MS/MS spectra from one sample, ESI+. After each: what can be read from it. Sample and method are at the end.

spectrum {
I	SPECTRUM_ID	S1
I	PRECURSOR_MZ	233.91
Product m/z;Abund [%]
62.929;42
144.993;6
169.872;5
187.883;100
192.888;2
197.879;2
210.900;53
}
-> Likely inorganic or metal-containing ion. Estimated probability 0.80. RT = 10.4 min

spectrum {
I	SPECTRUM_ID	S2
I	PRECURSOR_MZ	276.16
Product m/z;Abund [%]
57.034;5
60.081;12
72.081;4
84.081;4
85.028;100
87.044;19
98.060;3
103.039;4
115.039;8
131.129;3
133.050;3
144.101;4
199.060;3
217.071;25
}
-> Small ions: 115.039 C5H7O3+, 87.044 C4H7O2+, 85.028 C4H5O2+, 60.081 C3H10N+, 57.034 C3H5O+. No confident formula. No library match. RT = 10.5 min

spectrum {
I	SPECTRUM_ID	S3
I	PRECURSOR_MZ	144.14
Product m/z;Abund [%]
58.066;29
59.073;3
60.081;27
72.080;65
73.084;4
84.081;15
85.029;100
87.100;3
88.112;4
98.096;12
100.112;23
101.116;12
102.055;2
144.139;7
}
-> Small ions: 84.081 C5H10N+, 72.080 C4H10N+, 60.081 C3H10N+, 58.066 C3H8N+. No confident formula. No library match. RT = 10.5 min

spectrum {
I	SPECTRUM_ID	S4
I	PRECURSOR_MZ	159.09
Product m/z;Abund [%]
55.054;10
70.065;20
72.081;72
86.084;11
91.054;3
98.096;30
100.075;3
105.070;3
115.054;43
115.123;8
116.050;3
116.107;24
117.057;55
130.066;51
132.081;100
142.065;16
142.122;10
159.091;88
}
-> Small ions: 142.065 C10H8N+, 132.081 C9H10N+, 115.054 C9H7+, 98.096 C6H12N+, 70.065 C4H8N+, 55.054 C4H7+. No confident formula. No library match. RT = 10.4 min

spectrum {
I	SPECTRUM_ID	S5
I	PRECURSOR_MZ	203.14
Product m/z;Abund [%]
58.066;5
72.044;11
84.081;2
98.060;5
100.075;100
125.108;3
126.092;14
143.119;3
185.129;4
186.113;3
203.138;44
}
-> Small ions: 126.092 C7H12NO+, 100.075 C5H10NO+, 98.060 C5H8NO+, 72.044 C3H6NO+. No confident formula. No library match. RT = 10.4 min

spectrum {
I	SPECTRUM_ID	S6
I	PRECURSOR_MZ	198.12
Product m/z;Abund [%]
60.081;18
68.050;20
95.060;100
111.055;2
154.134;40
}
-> Small ions: 60.081 C3H10N+. No confident formula. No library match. RT = 10.4 min

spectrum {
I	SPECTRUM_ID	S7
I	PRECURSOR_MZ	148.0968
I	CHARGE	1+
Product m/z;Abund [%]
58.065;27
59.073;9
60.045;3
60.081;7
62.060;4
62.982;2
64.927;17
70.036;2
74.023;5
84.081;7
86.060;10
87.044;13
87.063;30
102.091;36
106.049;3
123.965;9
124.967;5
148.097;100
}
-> Small ions: 106.049 C3H8NO3+, 102.091 C5H12NO+, 87.044 C4H7O2+, 86.060 C4H8NO+, 84.081 C5H10N+, 74.023 C2H4NO2+, 62.060 C2H8NO+, 60.081 C3H10N+, 60.045 C2H6NO+, 58.065 C3H8N+. No confident formula. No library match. RT = 10.5 min

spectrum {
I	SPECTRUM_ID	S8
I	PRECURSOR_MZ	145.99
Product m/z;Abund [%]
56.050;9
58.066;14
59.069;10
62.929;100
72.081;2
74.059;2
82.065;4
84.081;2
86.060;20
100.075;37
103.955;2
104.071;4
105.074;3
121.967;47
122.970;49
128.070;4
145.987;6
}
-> Likely inorganic or metal-containing ion. Estimated probability 0.80. RT = 10.5 min

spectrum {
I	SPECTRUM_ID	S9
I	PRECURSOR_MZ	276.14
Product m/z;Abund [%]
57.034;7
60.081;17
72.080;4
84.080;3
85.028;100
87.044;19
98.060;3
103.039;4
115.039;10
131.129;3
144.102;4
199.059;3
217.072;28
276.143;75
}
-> Small ions: 60.081 C3H10N+, 57.034 C3H5O+. No confident formula. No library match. RT = 10.5 min

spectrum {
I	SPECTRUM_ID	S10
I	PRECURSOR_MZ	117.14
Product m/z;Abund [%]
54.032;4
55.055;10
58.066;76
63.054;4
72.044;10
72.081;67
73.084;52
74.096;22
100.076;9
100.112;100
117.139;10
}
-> Small ions: 100.112 C6H14N+, 74.096 C4H12N+, 72.081 C4H10N+, 58.066 C3H8N+. No confident formula. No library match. RT = 10.4 min

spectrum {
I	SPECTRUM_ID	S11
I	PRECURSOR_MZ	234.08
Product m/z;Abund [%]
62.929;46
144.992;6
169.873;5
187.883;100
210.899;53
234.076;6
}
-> Likely inorganic or metal-containing ion. Estimated probability 0.80. RT = 10.4 min

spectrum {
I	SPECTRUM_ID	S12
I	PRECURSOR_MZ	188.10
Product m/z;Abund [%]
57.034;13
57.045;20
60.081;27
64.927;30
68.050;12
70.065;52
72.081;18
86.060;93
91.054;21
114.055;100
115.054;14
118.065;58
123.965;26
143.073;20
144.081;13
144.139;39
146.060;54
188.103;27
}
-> Small ions: 60.081 C3H10N+. No confident formula. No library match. RT = 10.5 min

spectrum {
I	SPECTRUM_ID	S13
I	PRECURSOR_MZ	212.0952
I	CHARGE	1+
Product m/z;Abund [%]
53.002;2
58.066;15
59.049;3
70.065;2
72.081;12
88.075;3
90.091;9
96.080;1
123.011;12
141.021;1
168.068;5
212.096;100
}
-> Small ions: 90.091 C4H12NO+, 88.075 C4H10NO+, 72.081 C4H10N+, 70.065 C4H8N+, 59.049 C3H7O+, 58.066 C3H8N+. No confident formula. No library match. RT = 10.4 min

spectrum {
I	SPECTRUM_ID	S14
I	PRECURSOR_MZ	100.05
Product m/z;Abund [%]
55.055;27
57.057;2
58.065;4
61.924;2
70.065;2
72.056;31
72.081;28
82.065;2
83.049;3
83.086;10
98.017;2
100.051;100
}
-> Small ions: 83.049 C5H7O+, 72.056 C2H6N3+. No confident formula. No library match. RT = 10.5 min

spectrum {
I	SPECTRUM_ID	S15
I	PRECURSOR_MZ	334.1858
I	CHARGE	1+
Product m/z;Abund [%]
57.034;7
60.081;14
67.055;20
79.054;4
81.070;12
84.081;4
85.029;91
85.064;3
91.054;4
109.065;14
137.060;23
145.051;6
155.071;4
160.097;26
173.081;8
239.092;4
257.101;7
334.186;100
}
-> Small ions: 173.081 C8H13O4+, 160.097 C7H14NO3+, 145.051 C7H5N4+, 109.065 C7H9O+, 85.029 C4H5O2+, 81.070 C6H9+, 67.055 C5H7+, 60.081 C3H10N+, 57.034 C3H5O+. No confident formula. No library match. RT = 10.5 min

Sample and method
Sample origin: Homo sapiens
Mass spectrometer: Q Exactive
Study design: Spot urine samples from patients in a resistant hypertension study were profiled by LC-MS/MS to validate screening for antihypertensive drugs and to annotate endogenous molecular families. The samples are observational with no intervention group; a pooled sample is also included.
Smoking: ExSmoker
Clinical group: resistant hypertension patients
Method: pHILIC, Q Exactive, positive mode MS/MS
Material: urine
Extract: chloroform/methanol/water (1:3:1)
Dataset: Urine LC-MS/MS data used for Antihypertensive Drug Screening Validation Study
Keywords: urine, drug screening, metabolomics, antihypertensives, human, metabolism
